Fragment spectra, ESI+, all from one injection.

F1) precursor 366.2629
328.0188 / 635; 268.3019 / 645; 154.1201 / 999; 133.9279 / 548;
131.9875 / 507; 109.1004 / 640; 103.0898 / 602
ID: Ion formula probably C21H36NO4+. This scan alone may not settle the call. Eluted at 4585 s.

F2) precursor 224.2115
207.1844 / 91 C13H23N2+ (loss of NH3); 206.1160 / 23; 182.1533 / 307; 182.1160 / 22;
181.1694 / 70 C11H21N2+ (loss of C2H5N); 167.1538 / 325 C10H19N2+ (loss of C3H7N); 167.1181 / 22; 166.1215 / 18;
165.1379 / 41 C10H17N2+ (loss of C3H9N); 164.1429 / 999 C11H18N+ (loss of C2H8N2); 164.1063 / 79; 153.1379 / 63 C9H17N2+ (loss of C4H9N);
152.1433 / 57 C10H18N+ (loss of C3H8N2); 141.1382 / 45 C8H17N2+ (loss of C5H9N); 139.1235 / 20; 138.1274 / 76 C9H16N+ (loss of C4H10N2);
127.1227 / 34; 125.1069 / 130 C7H13N2+ (loss of C6H13N); 125.0953 / 21; 124.1116 / 52 C8H14N+ (loss of C5H12N2);
122.0965 / 29; 112.1118 / 58 C7H14N+ (loss of C6H12N2); 111.0806 / 18; 110.0959 / 55 C7H12N+ (loss of C6H14N2);
108.0812 / 23; 100.1118 / 82 C6H14N+ (loss of C7H12N2); 98.0963 / 88 C6H12N+ (loss of C7H14N2); 96.0800 / 24
ID: Likely formula C13H25N3 ([M+H]+, ion C13H26N3+). Eluted at 4508 s.
Structure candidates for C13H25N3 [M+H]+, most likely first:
  11% CC(C)C1N2CC3(C)CN1CC(C)(C2)C3N
  89% not listed

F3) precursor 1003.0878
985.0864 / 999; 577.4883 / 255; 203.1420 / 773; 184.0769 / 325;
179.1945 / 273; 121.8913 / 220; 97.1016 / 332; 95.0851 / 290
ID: Low-mass fragments fit 97.1016 C7H13+, 95.0851 C7H11+. No formula scored well. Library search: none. Eluted at 4486 s.

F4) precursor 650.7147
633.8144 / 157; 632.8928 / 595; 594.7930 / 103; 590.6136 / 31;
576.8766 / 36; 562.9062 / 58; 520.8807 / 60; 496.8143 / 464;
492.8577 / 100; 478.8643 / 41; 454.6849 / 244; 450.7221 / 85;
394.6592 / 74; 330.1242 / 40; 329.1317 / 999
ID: Reads as inorganic or metal-containing ion. Eluted at 4491 s.

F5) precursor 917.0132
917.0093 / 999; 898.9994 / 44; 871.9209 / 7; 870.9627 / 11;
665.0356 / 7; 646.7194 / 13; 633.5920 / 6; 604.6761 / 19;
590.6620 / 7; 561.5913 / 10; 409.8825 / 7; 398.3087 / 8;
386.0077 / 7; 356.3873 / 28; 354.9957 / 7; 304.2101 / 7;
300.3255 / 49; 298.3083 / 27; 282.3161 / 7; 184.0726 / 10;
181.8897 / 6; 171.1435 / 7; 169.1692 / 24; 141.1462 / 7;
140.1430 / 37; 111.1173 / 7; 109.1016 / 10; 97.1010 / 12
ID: Low-mass fragments fit 169.1692 C10H21N2+, 140.1430 C9H18N+, 111.1173 C8H15+, 109.1016 C8H13+, 97.1010 C7H13+. No formula scored well. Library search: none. Eluted at 4513 s.

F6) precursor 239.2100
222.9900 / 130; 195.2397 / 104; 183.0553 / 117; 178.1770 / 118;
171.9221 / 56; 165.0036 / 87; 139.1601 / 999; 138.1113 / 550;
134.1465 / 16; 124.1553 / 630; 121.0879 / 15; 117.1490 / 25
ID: The ion is C14H27N2O+. This scan alone may not settle the call. Some main peaks are unassigned, so the spectrum may be mixed. Eluted at 4500 s.

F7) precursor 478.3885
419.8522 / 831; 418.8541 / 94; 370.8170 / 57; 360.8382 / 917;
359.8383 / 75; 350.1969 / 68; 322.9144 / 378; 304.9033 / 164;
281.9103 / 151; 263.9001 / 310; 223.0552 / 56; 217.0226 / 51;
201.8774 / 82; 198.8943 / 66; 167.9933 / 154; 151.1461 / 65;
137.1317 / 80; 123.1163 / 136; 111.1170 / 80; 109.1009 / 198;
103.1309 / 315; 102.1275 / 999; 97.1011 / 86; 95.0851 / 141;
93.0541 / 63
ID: Low-mass fragments fit 137.1317 C10H17+, 123.1163 C9H15+, 111.1170 C8H15+, 109.1009 C8H13+, 102.1275 C6H16N+, 97.1011 C7H13+, 95.0851 C7H11+, 93.0541 C3H9O3+. No formula scored well. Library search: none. Eluted at 4551 s.

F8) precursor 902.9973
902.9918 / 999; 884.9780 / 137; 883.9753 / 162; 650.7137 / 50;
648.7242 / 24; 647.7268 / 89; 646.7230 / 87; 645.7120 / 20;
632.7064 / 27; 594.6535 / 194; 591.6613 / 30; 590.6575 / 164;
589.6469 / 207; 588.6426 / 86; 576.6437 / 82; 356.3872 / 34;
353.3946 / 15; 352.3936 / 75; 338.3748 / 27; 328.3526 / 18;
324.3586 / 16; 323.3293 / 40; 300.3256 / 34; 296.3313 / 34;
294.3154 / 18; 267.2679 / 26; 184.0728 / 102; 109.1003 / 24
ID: Low-mass fragments fit 109.1003 C8H13+. No formula scored well. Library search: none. Eluted at 4486 s.

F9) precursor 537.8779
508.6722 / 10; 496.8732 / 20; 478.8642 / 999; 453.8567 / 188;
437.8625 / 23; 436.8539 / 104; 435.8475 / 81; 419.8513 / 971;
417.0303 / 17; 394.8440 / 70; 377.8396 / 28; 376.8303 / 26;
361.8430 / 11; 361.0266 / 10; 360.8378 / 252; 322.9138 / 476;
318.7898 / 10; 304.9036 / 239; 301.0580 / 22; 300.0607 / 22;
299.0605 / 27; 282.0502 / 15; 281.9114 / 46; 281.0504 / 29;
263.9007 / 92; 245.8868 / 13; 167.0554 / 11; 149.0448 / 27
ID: Reads as inorganic or metal-containing ion. Eluted at 4538 s.

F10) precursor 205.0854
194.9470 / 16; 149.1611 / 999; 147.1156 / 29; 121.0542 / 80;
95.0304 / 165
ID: Ion formula probably C12H13O3+. This scan alone may not settle the call. Some main peaks are unassigned, so the spectrum may be mixed. Eluted at 4555 s.

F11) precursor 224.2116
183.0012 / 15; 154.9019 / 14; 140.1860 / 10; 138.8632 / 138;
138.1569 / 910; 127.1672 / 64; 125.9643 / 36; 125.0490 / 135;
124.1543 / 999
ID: The ion is C13H26N3+. This scan alone may not settle the call. Some main peaks are unassigned, so the spectrum may be mixed. Eluted at 4575 s.

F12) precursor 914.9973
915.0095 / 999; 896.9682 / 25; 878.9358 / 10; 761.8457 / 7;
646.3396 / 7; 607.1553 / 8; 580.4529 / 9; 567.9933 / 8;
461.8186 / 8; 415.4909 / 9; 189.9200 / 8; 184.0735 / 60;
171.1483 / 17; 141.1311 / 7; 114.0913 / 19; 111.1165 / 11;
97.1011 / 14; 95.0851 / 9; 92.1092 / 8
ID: Low-mass fragments fit 111.1165 C8H15+, 97.1011 C7H13+, 95.0851 C7H11+. No formula scored well. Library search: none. Eluted at 4545 s.

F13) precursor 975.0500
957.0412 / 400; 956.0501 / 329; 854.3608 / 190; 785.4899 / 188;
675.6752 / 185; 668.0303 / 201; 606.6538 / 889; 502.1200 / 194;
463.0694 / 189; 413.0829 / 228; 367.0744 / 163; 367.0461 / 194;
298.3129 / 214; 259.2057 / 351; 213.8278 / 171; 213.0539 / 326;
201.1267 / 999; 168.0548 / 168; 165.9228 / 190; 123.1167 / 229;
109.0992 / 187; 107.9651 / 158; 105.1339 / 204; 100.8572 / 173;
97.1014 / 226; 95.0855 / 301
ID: Losses from the precursor: H2O to 957.0412. Low-mass fragments fit 168.0548 C10H6N3+, 123.1167 C9H15+, 97.1014 C7H13+, 95.0855 C7H11+. No formula scored well. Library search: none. Eluted at 4518 s.

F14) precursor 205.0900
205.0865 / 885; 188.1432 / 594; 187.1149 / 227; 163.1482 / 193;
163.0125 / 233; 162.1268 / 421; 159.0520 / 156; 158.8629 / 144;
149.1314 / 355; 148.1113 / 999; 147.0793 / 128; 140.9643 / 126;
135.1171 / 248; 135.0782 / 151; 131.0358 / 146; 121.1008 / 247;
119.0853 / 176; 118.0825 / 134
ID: No formula scored well. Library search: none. Eluted at 4492 s.

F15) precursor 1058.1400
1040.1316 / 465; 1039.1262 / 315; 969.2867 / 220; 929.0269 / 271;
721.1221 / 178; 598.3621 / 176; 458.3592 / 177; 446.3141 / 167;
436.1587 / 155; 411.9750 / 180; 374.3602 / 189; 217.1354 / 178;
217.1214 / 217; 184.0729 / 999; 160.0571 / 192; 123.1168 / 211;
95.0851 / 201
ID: Losses from the precursor: H2O to 1040.1316. Low-mass fragments fit 123.1168 C9H15+, 95.0851 C7H11+. No formula scored well. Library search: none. Eluted at 4558 s.

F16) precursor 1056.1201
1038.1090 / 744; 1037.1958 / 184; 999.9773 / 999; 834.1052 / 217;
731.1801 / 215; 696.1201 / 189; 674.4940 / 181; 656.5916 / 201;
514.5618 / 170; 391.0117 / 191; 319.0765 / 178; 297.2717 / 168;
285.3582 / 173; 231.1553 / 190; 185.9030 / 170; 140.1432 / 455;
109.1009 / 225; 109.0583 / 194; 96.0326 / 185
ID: Losses from the precursor: H2O to 1038.1090. Low-mass fragments fit 140.1432 C9H18N+, 109.1009 C8H13+. No formula scored well. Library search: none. Eluted at 4505 s.

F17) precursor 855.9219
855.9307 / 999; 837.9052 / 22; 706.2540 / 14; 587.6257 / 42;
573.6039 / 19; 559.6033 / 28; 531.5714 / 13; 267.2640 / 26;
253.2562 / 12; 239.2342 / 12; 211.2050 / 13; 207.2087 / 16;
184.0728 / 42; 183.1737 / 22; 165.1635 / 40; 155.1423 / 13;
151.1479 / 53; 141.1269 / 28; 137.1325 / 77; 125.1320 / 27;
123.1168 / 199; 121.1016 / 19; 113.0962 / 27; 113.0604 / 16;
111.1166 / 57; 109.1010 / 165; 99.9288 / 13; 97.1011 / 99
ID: Low-mass fragments fit 165.1635 C12H21+, 151.1479 C11H19+, 137.1325 C10H17+, 125.1320 C9H17+, 123.1168 C9H15+, 121.1016 C9H13+, 113.0962 C7H13O+, 113.0604 C6H9O2+, 111.1166 C8H15+, 109.1010 C8H13+, 97.1011 C7H13+. No formula scored well. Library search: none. Eluted at 4496 s.

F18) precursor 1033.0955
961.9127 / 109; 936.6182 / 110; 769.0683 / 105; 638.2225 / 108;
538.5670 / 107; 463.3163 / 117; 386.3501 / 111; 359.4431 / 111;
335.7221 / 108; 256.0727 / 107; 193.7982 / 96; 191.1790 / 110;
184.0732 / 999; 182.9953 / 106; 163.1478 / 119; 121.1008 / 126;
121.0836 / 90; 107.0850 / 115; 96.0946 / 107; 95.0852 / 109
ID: Low-mass fragments fit 163.1478 C12H19+, 121.1008 C9H13+, 107.0850 C8H11+, 95.0852 C7H11+. No formula scored well. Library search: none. Eluted at 4508 s.

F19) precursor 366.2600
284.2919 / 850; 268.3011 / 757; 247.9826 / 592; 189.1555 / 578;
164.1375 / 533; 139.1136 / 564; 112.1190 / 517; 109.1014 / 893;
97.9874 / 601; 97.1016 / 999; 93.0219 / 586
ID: Ion formula probably C21H36NO4+. This scan alone may not settle the call. Eluted at 4528 s.

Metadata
Organism: Homo sapiens
MS platform: LTQ Orbitrap Velos
Sample: time: 12 h; method: lipidomics LC-MS/MS positive mode, HSS T3 column, LTQ Orbitrap Velos; material: primary human airway epithelial cells; treatment: mock infection
Title: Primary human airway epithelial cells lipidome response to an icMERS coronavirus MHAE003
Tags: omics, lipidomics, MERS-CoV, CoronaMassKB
